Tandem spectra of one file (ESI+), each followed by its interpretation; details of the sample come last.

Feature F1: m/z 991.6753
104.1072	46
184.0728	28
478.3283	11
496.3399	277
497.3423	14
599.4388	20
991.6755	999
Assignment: Ion formula probably C48H101N2O14P2+. Estimated probability 0.82.

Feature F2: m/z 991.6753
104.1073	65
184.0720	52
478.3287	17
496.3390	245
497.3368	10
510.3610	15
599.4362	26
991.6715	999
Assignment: Ion formula probably C48H101N2O14P2+. Estimated probability 0.82.

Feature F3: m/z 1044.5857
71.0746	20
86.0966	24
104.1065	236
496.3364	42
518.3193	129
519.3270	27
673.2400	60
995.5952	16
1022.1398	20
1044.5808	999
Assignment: By mass alone: 104.1065 C5H14NO+, 86.0966 C5H12N+. Often a marker: 104.1065 (choline); isomers are possible. No formula scored well. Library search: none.

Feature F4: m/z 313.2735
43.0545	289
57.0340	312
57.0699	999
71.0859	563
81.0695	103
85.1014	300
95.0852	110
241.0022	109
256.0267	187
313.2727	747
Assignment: Likely the lipid MG 16:0 (C19H38O4, [M+H-H2O]+). Estimated probability 0.79.

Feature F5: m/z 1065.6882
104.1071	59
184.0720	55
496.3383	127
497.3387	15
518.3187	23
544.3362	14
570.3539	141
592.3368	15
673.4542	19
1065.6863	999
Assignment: Composition C52H104N2NaO14P2+; not identified further. This ion alone may not settle the call. Estimated probability 0.97.

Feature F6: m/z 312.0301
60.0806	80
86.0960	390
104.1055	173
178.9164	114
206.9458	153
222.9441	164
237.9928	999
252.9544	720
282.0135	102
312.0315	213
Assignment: By mass alone: 86.0960 C5H12N+, 60.0806 C3H10N+. Often a marker: 86.0960 (leucine or isoleucine immonium); isomers are possible. No formula scored well. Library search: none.

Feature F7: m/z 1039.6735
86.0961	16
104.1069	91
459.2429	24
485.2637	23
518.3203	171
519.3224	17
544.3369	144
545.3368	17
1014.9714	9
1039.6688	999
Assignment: By mass alone: 104.1069 C5H14NO+, 86.0961 C5H12N+. Often a marker: 104.1069 (choline); isomers are possible. No formula scored well. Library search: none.

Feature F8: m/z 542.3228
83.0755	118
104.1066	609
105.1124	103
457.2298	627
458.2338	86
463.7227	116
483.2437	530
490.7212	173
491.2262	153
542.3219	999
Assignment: Ion formula probably C28H49NO7P+. Much of the strong signal is not assigned to this ion.

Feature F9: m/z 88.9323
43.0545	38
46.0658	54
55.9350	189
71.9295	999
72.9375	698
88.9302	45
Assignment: Likely inorganic or metal-containing ion. Estimated probability 0.80.

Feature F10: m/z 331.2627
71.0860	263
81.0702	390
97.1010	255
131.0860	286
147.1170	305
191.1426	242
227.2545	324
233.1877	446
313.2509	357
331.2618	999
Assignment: Neutral losses: H2O to 313.2509. By mass alone: 147.1170 C11H15+, 131.0860 C10H11+, 81.0702 C6H9+. No formula scored well. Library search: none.

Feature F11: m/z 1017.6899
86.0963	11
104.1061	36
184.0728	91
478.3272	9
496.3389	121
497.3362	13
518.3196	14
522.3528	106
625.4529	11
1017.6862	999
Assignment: By mass alone: 104.1061 C5H14NO+, 86.0963 C5H12N+. Often a marker: 104.1061 (choline); isomers are possible. No formula scored well. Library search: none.

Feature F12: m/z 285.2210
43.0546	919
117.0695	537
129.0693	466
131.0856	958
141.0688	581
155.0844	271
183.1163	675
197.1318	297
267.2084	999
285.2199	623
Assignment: Composition C20H29O+; not identified further. Estimated probability 1.00.

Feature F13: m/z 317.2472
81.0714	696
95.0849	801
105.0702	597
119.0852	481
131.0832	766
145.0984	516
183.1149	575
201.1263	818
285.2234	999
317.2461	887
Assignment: Composition C21H33O2+; not identified further.

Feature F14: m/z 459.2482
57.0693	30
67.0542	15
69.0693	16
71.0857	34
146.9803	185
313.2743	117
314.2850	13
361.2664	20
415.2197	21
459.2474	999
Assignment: Ion formula probably C21H41NaO7P+.

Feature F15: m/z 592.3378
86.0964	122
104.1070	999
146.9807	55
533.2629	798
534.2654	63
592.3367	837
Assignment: Neutral losses: C3H9N to 533.2629. A weak lead: LPC 22:5, C30H52NO7P, [M+Na]+. Estimated probability 0.57.

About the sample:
Organism or sample type: Homo sapiens
MS platform: 6545 Q-TOF LC/MS
Dataset: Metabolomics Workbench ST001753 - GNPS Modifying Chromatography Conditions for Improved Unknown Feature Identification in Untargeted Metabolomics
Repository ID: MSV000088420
